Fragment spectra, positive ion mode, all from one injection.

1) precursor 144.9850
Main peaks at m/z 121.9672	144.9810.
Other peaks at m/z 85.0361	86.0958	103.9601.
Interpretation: Likely inorganic or metal-containing ion. (p = 0.80). It comes off at 9.9 min.

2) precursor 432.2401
Main peaks at m/z 119.0863 [C9H11+]	135.0832	281.1429 [C18H19NO2+•]	415.2142 [C24H31O6+]	416.2140.
Other peaks at m/z 173.0938	270.2313	282.1437	296.1092	427.2022.
Interpretation: Tentative composition C24H34NO6+. A better scan would help confirm this. (p = 0.90). It comes off at 5.2 min.

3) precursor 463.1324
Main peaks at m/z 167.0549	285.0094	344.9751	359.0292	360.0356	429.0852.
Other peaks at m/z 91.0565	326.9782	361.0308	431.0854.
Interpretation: Likely siloxane background ion. (p = 0.95). It comes off at 7.5 min.

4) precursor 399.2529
Main peaks at m/z 199.0774	200.0799	283.2695	299.1623 [C12H28O6P+]	399.2510 [C18H40O7P+ (precursor)].
Other peaks at m/z 101.0899	225.0872 [C8H18O5P+]	243.1022	300.1685	341.2492.
Interpretation: [M+H]+ of C18H39O7P; a weak lead is Tri(butoxyethyl)phosphate, CCCCOCCOP(=O)(OCCOCCCC)OCCOCCCC or something close to it. Likely class: Organic phosphoric acids and derivatives. A better scan would help confirm this. (p = 0.59). It comes off at 6.1 min.
Chance of each structure for C18H39O7P [M+H]+: 58% Tri(butoxyethyl)phosphate, CCCCOCCOP(=O)(OCCOCCCC)OCCOCCCC; 6% tris[1-(2-methylpropoxy)ethyl] phosphate, CC(C)COC(C)OP(=O)(OC(C)OCC(C)C)OC(C)OCC(C)C; 4% tris(1-propoxypropyl) phosphate, CCCOC(CC)OP(=O)(OC(CC)OCCC)OC(CC)OCCC; 32% none of these

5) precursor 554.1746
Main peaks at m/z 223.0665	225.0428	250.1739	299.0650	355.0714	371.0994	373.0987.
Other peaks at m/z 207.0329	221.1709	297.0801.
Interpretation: Likely siloxane background ion. A better scan would help confirm this. (p = 0.93). It comes off at 7.5 min.

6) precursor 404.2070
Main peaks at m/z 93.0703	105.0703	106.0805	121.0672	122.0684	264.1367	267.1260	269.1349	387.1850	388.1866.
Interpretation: Tentative composition C22H30NO6+. A better scan would help confirm this. It comes off at 4.8 min.

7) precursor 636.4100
Main peaks at m/z 255.2114 [C19H27+]	576.3873 [C33H54NO7+]	577.4010 [C33H55NO7+•]	636.4098 [C35H58NO9+ (precursor)].
Other peaks at m/z 162.1371	256.2145	275.2054	435.2757 [C25H39O6+]	578.3839 [C33H54O8+•]	618.4012 [C35H56NO8+].
Interpretation: Tentative composition C35H58NO9+. (p = 0.55). It comes off at 3.7 min.

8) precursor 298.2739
Main peaks at m/z 109.0973	239.2361 [C16H31O+]	257.2487 [C16H33O2+]	258.2451	275.2598.
Other peaks at m/z 95.0847 [C7H11+]	103.0749 [C5H11O2+]	155.1792 [C11H23+]	208.0995	276.2633.
Interpretation: The ion is C18H36NO2+. A better scan would help confirm this. (p = 0.94). It comes off at 7.5 min.

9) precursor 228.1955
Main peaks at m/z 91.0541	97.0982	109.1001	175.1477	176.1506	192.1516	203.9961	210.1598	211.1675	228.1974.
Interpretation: The ion is C13H26NO2+. It comes off at 7.6 min.

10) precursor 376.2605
Main peaks at m/z 376.2603 [C21H34N3O3+ (precursor)].
Other peaks at m/z 134.0705 [C7H8N3+]	201.1541	209.1276 [C11H17N2O2+]	275.1769 [C16H23N2O2+]	292.2026 [C16H26N3O2+]	293.1852 [C16H25N2O3+]	302.1959	303.1918 [C17H25N3O2+•]	358.2574.
Interpretation: [M+H]+ of C21H33N3O3; best candidate, uncertain: CC(C)(C)C(=O)Nc1cc(NC(=O)C(C)(C)C)cc(NC(=O)C(C)(C)C)c1. A better scan would help confirm this. (p = 0.60). It comes off at 5.0 min.
Chance of each structure for C21H33N3O3 [M+H]+: 60% CC(C)(C)C(=O)Nc1cc(NC(=O)C(C)(C)C)cc(NC(=O)C(C)(C)C)c1; 40% none of these

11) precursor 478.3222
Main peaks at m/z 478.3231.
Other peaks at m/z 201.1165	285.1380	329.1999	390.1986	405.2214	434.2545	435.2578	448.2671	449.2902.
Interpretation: The ion is C33H40N3+. A better scan would help confirm this. It comes off at 6.3 min.

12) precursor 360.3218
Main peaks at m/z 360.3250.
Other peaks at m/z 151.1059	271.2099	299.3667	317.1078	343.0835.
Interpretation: The ion is C22H43NNaO+. Another ion of the same compound would help confirm this. It comes off at 8.3 min.

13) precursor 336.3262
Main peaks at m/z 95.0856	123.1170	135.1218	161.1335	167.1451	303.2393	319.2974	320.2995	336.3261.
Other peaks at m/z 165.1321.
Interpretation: Tentative composition C22H42NO+. It comes off at 7.9 min.

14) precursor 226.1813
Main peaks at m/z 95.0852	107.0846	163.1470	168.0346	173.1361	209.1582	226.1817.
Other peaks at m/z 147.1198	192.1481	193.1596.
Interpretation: The ion is C13H24NO2+. A better scan would help confirm this. It comes off at 7.5 min.

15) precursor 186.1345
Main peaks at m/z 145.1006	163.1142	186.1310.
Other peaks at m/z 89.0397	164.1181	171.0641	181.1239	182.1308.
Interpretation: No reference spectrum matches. No confident formula. It comes off at 4.0 min.

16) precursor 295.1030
Main peaks at m/z 97.0302	115.0390 [C5H7O3+]	133.0485 [C5H9O4+]	145.0481	163.0600 [C6H11O5+]	223.0650	295.1026 [C11H19O9+ (precursor)].
Other peaks at m/z 85.0264	127.0391 [C6H7O3+]	259.0864.
Interpretation: Likely formula C11H18O9 ([M+H]+, ion C11H19O9+). A better scan would help confirm this. (p = 0.73). It comes off at 3.7 min.
Chance of each structure for C11H20O10 [M+H-H2O]+: 10% Vicianose, OC1COC(OCC2OC(O)C(O)C(O)C2O)C(O)C1O; 90% none of these

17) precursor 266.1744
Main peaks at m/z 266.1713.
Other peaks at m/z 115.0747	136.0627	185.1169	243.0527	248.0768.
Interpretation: The ion is C13H25NNaO3+. Another ion of the same compound would help confirm this. It comes off at 4.2 min.

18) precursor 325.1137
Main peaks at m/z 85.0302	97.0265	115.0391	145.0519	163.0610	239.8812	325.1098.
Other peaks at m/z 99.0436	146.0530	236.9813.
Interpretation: The ion is C12H21O10+. Much of the strong signal is not assigned to this ion. It comes off at 3.7 min.

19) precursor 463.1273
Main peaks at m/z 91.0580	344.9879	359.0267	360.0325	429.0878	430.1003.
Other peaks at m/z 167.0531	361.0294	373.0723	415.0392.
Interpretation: Likely siloxane background ion. A better scan would help confirm this. (p = 0.93). It comes off at 7.5 min.

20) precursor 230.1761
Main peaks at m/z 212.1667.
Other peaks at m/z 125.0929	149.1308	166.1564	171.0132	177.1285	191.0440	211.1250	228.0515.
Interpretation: The ion is C12H24NO3+. A better scan would help confirm this. It comes off at 3.9 min.

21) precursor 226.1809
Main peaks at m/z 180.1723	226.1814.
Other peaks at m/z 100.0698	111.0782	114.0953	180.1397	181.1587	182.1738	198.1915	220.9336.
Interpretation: Tentative composition C13H24NO2+. A better scan would help confirm this. It comes off at 4.2 min.

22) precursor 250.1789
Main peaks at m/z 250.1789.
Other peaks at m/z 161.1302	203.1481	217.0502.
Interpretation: Tentative composition C13H25NNaO2+. Another ion of the same compound would help confirm this. It comes off at 4.5 min.

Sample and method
Mass spectrometer: maXis
Sample metadata: run type: blank
Data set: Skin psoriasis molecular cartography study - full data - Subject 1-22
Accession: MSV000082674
